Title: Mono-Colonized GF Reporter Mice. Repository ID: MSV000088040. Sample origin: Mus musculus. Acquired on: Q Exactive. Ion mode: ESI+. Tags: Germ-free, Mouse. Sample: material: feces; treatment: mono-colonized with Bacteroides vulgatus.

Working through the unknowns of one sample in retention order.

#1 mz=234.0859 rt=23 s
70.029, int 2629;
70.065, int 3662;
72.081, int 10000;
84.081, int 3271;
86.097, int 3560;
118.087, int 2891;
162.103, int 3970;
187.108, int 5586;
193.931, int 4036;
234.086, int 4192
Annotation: Best ion formula, uncertain: C9H13N3NaO3+. Another ion of the same compound would help confirm this. (p = 0.88).
Peak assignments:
- m/z 234.086 precursor
- m/z 118.087 C5H12NO2+
- m/z 86.097 C5H12N+
- m/z 84.081 C5H10N+
- m/z 72.081 C4H10N+
- m/z 70.065 C4H8N+
- m/z 70.029 C3H4NO+

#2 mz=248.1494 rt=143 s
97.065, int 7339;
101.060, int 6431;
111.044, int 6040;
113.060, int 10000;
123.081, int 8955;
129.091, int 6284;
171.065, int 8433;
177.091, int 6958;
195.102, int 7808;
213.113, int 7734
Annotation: Best ion formula, uncertain: C11H22NO5+. (p = 0.77).
Peak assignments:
- m/z 213.113 C11H17O4+
- m/z 195.102 C11H15O3+
- m/z 177.091 C11H13O2+
- m/z 171.065 C8H11O4+
- m/z 129.091 C7H13O2+
- m/z 113.060 C6H9O2+
- m/z 111.044 C6H7O2+
- m/z 101.060 C5H9O2+
- m/z 97.065 C6H9O+

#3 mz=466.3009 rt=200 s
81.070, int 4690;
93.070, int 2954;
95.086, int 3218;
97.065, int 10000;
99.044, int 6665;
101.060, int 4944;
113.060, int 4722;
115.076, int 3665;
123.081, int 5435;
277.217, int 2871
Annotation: Ion C22H44NO9+, likely [M+NH4]+ of C22H40O9; structure open. (p = 0.89).
Peak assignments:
- m/z 115.076 C6H11O2+
- m/z 113.060 C6H9O2+
- m/z 101.060 C5H9O2+
- m/z 99.044 C5H7O2+
- m/z 97.065 C6H9O+
- m/z 95.086 C7H11+
- m/z 93.070 C7H9+
- m/z 81.070 C6H9+

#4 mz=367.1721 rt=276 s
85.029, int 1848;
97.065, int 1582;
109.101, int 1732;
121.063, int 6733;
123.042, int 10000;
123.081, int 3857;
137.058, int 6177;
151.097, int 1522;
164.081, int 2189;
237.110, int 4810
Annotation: Ion C17H28NaO7+, likely [M+Na]+ of C17H28O7; structure open. (p = 0.74).
Peak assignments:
- m/z 237.110 C11H18NaO4+
- m/z 151.097 C6H15O4+
- m/z 137.058 C6H10NaO2+
- m/z 123.042 C5H8NaO2+
- m/z 121.063 C6H10NaO+
- m/z 109.101 C8H13+
- m/z 97.065 C6H9O+
- m/z 85.029 C4H5O2+

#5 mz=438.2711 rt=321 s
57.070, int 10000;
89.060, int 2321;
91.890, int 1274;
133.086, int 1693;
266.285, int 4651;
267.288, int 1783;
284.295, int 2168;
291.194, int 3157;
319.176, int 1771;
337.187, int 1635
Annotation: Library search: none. No formula scored well. Low-mass fragments fit 133.086 C6H13O3+, 89.060 C4H9O2+, 57.070 C4H9+.

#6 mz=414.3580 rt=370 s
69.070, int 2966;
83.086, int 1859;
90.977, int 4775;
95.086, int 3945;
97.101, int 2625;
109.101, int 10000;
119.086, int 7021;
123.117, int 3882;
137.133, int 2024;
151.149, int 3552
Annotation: Ion C24H48NO4+, likely [M+NH4]+ of C24H44O4; structure open. (p = 0.90).
Peak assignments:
- m/z 151.149 C11H19+
- m/z 137.133 C10H17+
- m/z 123.117 C9H15+
- m/z 119.086 C9H11+
- m/z 109.101 C8H13+
- m/z 97.101 C7H13+
- m/z 95.086 C7H11+
- m/z 83.086 C6H11+
- m/z 69.070 C5H9+

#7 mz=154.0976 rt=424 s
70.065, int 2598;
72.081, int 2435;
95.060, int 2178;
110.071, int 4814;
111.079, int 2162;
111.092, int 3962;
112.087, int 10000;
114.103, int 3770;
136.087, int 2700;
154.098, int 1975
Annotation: [M+H]+ of C7H11N3O; best candidate, uncertain: N-Acetylhistamine, CC(=O)NCCc1c[nH]cn1. (p = 0.58).
Peak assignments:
- m/z 154.098 precursor
- m/z 136.087 C7H10N3+
- m/z 112.087 C5H10N3+
- m/z 111.092 C6H11N2+
- m/z 110.071 C5H8N3+
- m/z 95.060 C5H7N2+
- m/z 72.081 C4H10N+
- m/z 70.065 C4H8N+
Candidates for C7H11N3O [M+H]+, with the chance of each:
- 0.58 N-Acetylhistamine, CC(=O)NCCc1c[nH]cn1
- 0.42 other
